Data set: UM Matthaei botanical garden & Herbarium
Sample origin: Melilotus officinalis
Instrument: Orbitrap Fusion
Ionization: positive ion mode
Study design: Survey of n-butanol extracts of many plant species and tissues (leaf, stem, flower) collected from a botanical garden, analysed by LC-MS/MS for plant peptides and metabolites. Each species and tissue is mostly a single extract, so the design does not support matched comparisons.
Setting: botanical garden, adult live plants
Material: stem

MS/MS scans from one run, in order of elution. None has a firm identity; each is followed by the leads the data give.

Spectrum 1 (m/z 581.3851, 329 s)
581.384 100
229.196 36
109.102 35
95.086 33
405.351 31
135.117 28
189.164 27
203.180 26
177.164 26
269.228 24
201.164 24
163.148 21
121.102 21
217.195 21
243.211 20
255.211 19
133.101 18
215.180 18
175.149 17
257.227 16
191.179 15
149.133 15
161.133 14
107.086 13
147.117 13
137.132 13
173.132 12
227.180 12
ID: Ion formula probably C36H53O6+. Estimated probability 0.78.
Peak formulas, by exact mass: 95.086 C7H11+ | 107.086 C8H11+ | 109.102 C8H13+ | 121.102 C9H13+ | 133.101 C10H13+ | 135.117 C10H15+ | 137.132 C10H17+ | 147.117 C11H15+ | 149.133 C11H17+ | 161.133 C12H17+ | 163.148 C12H19+ | 173.132 C13H17+ | 175.149 C13H19+ | 177.164 C13H21+ | 189.164 C14H21+ | 191.179 C14H23+ | 201.164 C15H21+ | 203.180 C15H23+ | 215.180 C16H23+ | 217.195 C16H25+ | 227.180 C17H23+ | 229.196 C17H25+ | 243.211 C18H27+ | 255.211 C19H27+ | 257.227 C19H29+ | 269.228 C20H29+ | 405.351 C30H45+ | 581.384 precursor

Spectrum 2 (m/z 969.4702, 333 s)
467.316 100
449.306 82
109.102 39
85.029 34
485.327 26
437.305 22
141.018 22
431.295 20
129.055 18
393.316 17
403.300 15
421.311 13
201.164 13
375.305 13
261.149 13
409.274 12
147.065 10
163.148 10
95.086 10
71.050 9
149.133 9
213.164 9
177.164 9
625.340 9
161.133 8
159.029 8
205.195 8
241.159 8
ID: C48H73O20+; most likely C48H72O20 as [M+H]+. No structure assigned. Estimated probability 0.82.
Peak formulas, by exact mass: 71.050 C4H7O+ | 85.029 C4H5O2+ | 95.086 C7H11+ | 109.102 C8H13+ | 129.055 C6H9O3+ | 141.018 C6H5O4+ | 147.065 C6H11O4+ | 149.133 C11H17+ | 159.029 C6H7O5+ | 161.133 C12H17+ | 163.148 C12H19+ | 177.164 C13H21+ | 201.164 C15H21+ | 205.195 C15H25+ | 213.164 C16H21+ | 241.159 C17H21O+ | 261.149 C16H21O3+ | 375.305 C28H39+ | 393.316 C28H41O+ | 403.300 C29H39O+ | 409.274 C27H37O3+ | 421.311 C29H41O2+ | 431.295 C30H39O2+ | 437.305 C29H41O3+ | 449.306 C30H41O3+ | 467.316 C30H43O4+ | 485.327 C30H45O5+ | 625.340 C36H49O9+

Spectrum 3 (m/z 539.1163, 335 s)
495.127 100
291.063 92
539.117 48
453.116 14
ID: Tentatively 6'-Malonyl Ononin, COc1ccc(-c2coc3cc(OC4OC(COC(=O)CC(=O)O)C(O)C(O)C4O)ccc3c2=O)cc1 or a related isomer (C25H24O12, [M+Na]+). Likely class: Isoflavonoids. Estimated probability 0.64.
Structure candidates for C25H24O12 [M+Na]+, most likely first: 6'-Malonyl Ononin, COc1ccc(-c2coc3cc(OC4OC(COC(=O)CC(=O)O)C(O)C(O)C4O)ccc3c2=O)cc1 (0.64) | not listed (0.36)
Peak formulas, by exact mass: 291.063 C16H12NaO4+ | 453.116 C22H22NaO9+ loss of C3H2O3 | 495.127 C24H24NaO10+ loss of CO2 | 539.117 precursor

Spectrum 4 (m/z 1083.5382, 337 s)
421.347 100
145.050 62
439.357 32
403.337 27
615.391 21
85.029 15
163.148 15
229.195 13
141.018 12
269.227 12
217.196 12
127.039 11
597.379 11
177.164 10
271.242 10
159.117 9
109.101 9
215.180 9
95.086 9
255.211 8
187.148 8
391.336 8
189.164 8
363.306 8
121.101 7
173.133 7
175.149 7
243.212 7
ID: Ion formula probably C54H83O22+. Estimated probability 0.79.
Peak formulas, by exact mass: 85.029 C4H5O2+ | 95.086 C7H11+ | 109.101 C8H13+ | 121.101 C9H13+ | 127.039 C6H7O3+ | 141.018 C6H5O4+ | 145.050 C6H9O4+ | 159.117 C12H15+ | 163.148 C12H19+ | 173.133 C13H17+ | 175.149 C13H19+ | 177.164 C13H21+ | 187.148 C14H19+ | 189.164 C14H21+ | 215.180 C16H23+ | 217.196 C16H25+ | 229.195 C17H25+ | 243.212 C18H27+ | 255.211 C19H27+ | 269.227 C20H29+ | 271.242 C20H31+ | 363.306 C27H39+ | 391.336 C29H43+ | 403.337 C30H43+ | 421.347 C30H45O+ | 439.357 C30H47O2+ | 597.379 C36H53O7+ | 615.391 C36H55O8+

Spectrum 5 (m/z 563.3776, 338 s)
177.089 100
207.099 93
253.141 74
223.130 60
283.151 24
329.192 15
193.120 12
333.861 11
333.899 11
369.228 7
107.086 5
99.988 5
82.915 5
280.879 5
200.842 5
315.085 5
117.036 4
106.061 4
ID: Ranked ion formulas (unconfirmed): C27H56NaO10+ 0.27. Low-mass fragments fit 107.086 C8H11+.

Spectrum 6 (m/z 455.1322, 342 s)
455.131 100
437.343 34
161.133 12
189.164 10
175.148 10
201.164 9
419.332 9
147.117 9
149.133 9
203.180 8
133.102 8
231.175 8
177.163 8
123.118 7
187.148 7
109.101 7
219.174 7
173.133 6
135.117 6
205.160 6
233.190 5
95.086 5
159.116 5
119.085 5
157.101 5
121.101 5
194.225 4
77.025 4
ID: Low-mass fragments fit 173.133 C13H17+, 161.133 C12H17+, 157.101 C12H13+, 149.133 C11H17+, 147.117 C11H15+, 135.117 C10H15+, 133.102 C10H13+, 123.118 C9H15+, 121.101 C9H13+, 109.101 C8H13+, 95.086 C7H11+.

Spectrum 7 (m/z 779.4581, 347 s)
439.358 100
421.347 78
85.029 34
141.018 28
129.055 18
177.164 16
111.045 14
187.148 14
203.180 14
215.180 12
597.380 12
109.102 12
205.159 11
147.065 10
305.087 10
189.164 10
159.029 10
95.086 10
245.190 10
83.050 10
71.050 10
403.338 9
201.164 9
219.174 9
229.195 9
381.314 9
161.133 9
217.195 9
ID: C42H67O13+; most likely C42H66O13 as [M+H]+. No structure assigned. Likely class: Prenol lipids. Estimated probability 0.87.
Peak formulas, by exact mass: 71.050 C4H7O+ | 83.050 C5H7O+ | 85.029 C4H5O2+ | 95.086 C7H11+ | 109.102 C8H13+ | 111.045 C6H7O2+ | 129.055 C6H9O3+ | 141.018 C6H5O4+ | 147.065 C6H11O4+ | 159.029 C6H7O5+ | 161.133 C12H17+ | 177.164 C13H21+ | 187.148 C14H19+ | 189.164 C14H21+ | 201.164 C15H21+ | 203.180 C15H23+ | 205.159 C14H21O+ | 215.180 C16H23+ | 217.195 C16H25+ | 219.174 C15H23O+ | 229.195 C17H25+ | 245.190 C17H25O+ | 305.087 C12H17O9+ | 381.314 C27H41O+ | 403.338 C30H43+ | 421.347 C30H45O+ | 439.358 C30H47O2+ | 597.380 C36H53O7+

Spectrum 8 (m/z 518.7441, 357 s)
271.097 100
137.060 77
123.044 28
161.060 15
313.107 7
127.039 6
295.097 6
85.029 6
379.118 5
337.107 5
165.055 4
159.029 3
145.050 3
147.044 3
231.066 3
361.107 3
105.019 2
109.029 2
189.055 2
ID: Low-mass fragments fit 127.039 C6H7O3+, 123.044 C7H7O2+, 85.029 C4H5O2+.

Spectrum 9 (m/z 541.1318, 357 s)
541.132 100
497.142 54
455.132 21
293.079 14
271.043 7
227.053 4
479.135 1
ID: Likely 6'-Malonyl-3-Glu Medicarpin (NMR), COc1ccc2c(c1)OC1c3ccc(OC4OC(COC(=O)CC(=O)O)C(O)C(O)C4O)cc3OCC21 or a close isomer (C25H26O12, [M+Na]+). Likely class: Isoflavonoids. Estimated probability 0.78.
Structure candidates for C25H26O12 [M+Na]+, most likely first: 6'-Malonyl-3-Glu Medicarpin (NMR), COc1ccc2c(c1)OC1c3ccc(OC4OC(COC(=O)CC(=O)O)C(O)C(O)C4O)cc3OCC21 (0.47) | COc1ccc2c(c1)OCC1c3ccc(OC4OC(COC(=O)CC(=O)O)C(O)C(O)C4O)cc3OC21 (in silico) (0.04) | not listed (0.49)
Peak formulas, by exact mass: 227.053 C8H12NaO6+ | 271.043 C9H12NaO8+ | 293.079 C16H14NaO4+ | 455.132 C22H24NaO9+ loss of C3H2O3 | 497.142 C24H26NaO10+ loss of CO2 | 541.132 precursor

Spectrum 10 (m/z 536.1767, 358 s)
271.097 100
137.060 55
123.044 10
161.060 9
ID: Likely 6'-Malonyl-3-Glu Medicarpin (NMR), COc1ccc2c(c1)OC1c3ccc(OC4OC(COC(=O)CC(=O)O)C(O)C(O)C4O)cc3OCC21 or a close isomer (C25H26O12, [M+NH4]+). Likely class: Isoflavonoids. Estimated probability 0.79.
Structure candidates for C25H26O12 [M+NH4]+, most likely first: 6'-Malonyl-3-Glu Medicarpin (NMR), COc1ccc2c(c1)OC1c3ccc(OC4OC(COC(=O)CC(=O)O)C(O)C(O)C4O)cc3OCC21 (0.79) | COc1ccc2c(c1)OCC1c3ccc(OC4OC(COC(=O)CC(=O)O)C(O)C(O)C4O)cc3OC21 (in silico) (0.03) | not listed (0.18)
Peak formulas, by exact mass: 123.044 C7H7O2+ | 137.060 C8H9O2+ | 161.060 C10H9O2+ | 271.097 C16H15O4+

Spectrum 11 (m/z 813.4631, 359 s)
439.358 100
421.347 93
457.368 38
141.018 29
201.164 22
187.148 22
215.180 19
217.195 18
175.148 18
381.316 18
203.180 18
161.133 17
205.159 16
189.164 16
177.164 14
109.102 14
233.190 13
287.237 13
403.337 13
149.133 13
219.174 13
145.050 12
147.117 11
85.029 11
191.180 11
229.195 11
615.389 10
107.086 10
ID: Tentatively Kudzusaponin SA1, CC1(C)CC2C3=CCC4C5(C)CCC(OC6OC(C(=O)O)C(O)C(O)C6OC6OC(CO)C(O)C(O)C6O)C(C)(CO)C5CCC4(C)C3(C)CCC2(C)C(O)C1O or a related isomer (C42H68O15, [M+H]+). Estimated probability 0.52.
Structure candidates for C42H68O15 [M+H]+, most likely first: Kudzusaponin SA1, CC1(C)CC2C3=CCC4C5(C)CCC(OC6OC(C(=O)O)C(O)C(O)C6OC6OC(CO)C(O)C(O)C6O)C(C)(CO)C5CCC4(C)C3(C)CCC2(C)C(O)C1O (0.16) | not listed (0.84)
Peak formulas, by exact mass: 85.029 C4H5O2+ | 107.086 C8H11+ | 109.102 C8H13+ | 141.018 C6H5O4+ | 145.050 C6H9O4+ | 147.117 C11H15+ | 149.133 C11H17+ | 161.133 C12H17+ | 175.148 C13H19+ | 177.164 C13H21+ | 187.148 C14H19+ | 189.164 C14H21+ | 191.180 C14H23+ | 201.164 C15H21+ | 203.180 C15H23+ | 205.159 C14H21O+ | 215.180 C16H23+ | 217.195 C16H25+ | 219.174 C15H23O+ | 229.195 C17H25+ | 233.190 C16H25O+ | 287.237 C20H31O+ | 381.316 C27H41O+ | 403.337 C30H43+ | 421.347 C30H45O+ | 439.358 C30H47O2+ | 457.368 C30H49O3+ | 615.389 C36H55O8+

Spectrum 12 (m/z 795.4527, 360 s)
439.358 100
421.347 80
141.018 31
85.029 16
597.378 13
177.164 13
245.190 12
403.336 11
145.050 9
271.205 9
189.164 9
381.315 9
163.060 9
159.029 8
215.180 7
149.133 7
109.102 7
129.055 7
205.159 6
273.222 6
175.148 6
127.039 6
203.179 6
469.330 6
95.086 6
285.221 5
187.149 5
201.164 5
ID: C42H67O14+; most likely C42H66O14 as [M+H]+. No structure assigned. Estimated probability 0.84.
Structure candidates for C42H66O14 [M+H]+, most likely first: CC1(C)CC(=O)C2(C)CCC3(C)C(=CCC4C5(C)CCC(OC6OC(C(=O)O)C(O)C(O)C6OC6OC(CO)C(O)C(O)C6O)C(C)(CO)C5CCC43C)C2C1 (0.11) | not listed (0.89)
Peak formulas, by exact mass: 85.029 C4H5O2+ | 95.086 C7H11+ | 109.102 C8H13+ | 127.039 C6H7O3+ | 129.055 C6H9O3+ | 141.018 C6H5O4+ | 145.050 C6H9O4+ | 149.133 C11H17+ | 159.029 C6H7O5+ | 163.060 C6H11O5+ | 175.148 C13H19+ | 177.164 C13H21+ | 187.149 C14H19+ | 189.164 C14H21+ | 201.164 C15H21+ | 203.179 C15H23+ | 205.159 C14H21O+ | 215.180 C16H23+ | 245.190 C17H25O+ | 271.205 C19H27O+ | 273.222 C19H29O+ | 285.221 C20H29O+ | 381.315 C27H41O+ | 403.336 C30H43+ | 421.347 C30H45O+ | 439.358 C30H47O2+ | 469.330 C30H45O4+ | 597.378 C36H53O7+

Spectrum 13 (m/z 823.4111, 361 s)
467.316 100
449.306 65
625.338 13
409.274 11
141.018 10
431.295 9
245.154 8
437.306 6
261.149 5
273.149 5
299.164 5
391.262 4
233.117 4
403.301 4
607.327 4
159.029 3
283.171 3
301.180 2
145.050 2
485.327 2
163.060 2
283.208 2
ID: C42H63O16+; most likely C42H62O16 as [M+H]+. No structure assigned. Estimated probability 0.82.
Structure candidates for C42H62O16 [M+H]+, most likely first: CC1(C(=O)O)CC(=O)C2(C)CCC3(C)C(=C2C1)C=CC1C2(C)CCC(OC4OC(C(=O)O)C(O)C(O)C4OC4OC(CO)C(O)C(O)C4O)C(C)(CO)C2CCC13C (in silico) (0.13) | not listed (0.87)
Peak formulas, by exact mass: 141.018 C6H5O4+ | 245.154 C16H21O2+ | 261.149 C16H21O3+ | 273.149 C17H21O3+ | 299.164 C19H23O3+ | 409.274 C27H37O3+ | 431.295 C30H39O2+ | 437.306 C29H41O3+ | 449.306 C30H41O3+ | 467.316 C30H43O4+ | 625.338 C36H49O9+

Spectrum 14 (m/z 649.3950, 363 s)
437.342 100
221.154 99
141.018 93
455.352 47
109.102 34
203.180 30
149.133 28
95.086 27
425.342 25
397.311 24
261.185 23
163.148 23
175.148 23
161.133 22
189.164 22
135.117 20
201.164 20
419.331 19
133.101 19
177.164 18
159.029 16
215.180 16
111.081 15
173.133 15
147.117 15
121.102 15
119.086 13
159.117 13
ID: Likely CC1(C)CCC2(C(=O)O)CCC3(C)C(=CCC4C5(C)CCC(OC6OC(C(=O)O)C(O)C(O)C6O)C(C)(CO)C5CCC43C)C2C1 or a close isomer (C36H56O10, [M+H]+). Estimated probability 0.71.
Peak formulas, by exact mass: 95.086 C7H11+ | 109.102 C8H13+ | 111.081 C7H11O+ | 119.086 C9H11+ | 121.102 C9H13+ | 133.101 C10H13+ | 135.117 C10H15+ | 141.018 C6H5O4+ | 147.117 C11H15+ | 149.133 C11H17+ | 159.029 C6H7O5+ | 159.117 C12H15+ | 161.133 C12H17+ | 163.148 C12H19+ | 173.133 C13H17+ | 175.148 C13H19+ | 177.164 C13H21+ | 189.164 C14H21+ | 201.164 C15H21+ | 203.180 C15H23+ | 215.180 C16H23+ | 221.154 C14H21O2+ | 261.185 C17H25O2+ | 397.311 C27H41O2+ | 419.331 C30H43O+ | 425.342 C29H45O2+ | 437.342 C30H45O2+ | 455.352 C30H47O3+

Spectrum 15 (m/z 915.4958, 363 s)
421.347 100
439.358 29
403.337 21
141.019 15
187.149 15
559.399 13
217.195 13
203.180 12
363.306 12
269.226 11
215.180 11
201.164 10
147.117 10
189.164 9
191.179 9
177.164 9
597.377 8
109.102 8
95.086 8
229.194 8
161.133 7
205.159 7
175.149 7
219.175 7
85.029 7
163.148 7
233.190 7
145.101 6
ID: C46H75O18+; most likely C46H74O18 as [M+H]+. No structure assigned. Estimated probability 0.83.
Peak formulas, by exact mass: 85.029 C4H5O2+ | 95.086 C7H11+ | 109.102 C8H13+ | 141.019 C6H5O4+ | 145.101 C11H13+ | 147.117 C11H15+ | 161.133 C12H17+ | 163.148 C12H19+ | 175.149 C13H19+ | 177.164 C13H21+ | 187.149 C14H19+ | 189.164 C14H21+ | 191.179 C14H23+ | 201.164 C15H21+ | 203.180 C15H23+ | 205.159 C14H21O+ | 215.180 C16H23+ | 217.195 C16H25+ | 219.175 C15H23O+ | 229.194 C17H25+ | 233.190 C16H25O+ | 269.226 C20H29+ | 363.306 C27H39+ | 403.337 C30H43+ | 421.347 C30H45O+ | 439.358 C30H47O2+ | 559.399 C34H55O6+ | 597.377 C36H53O7+
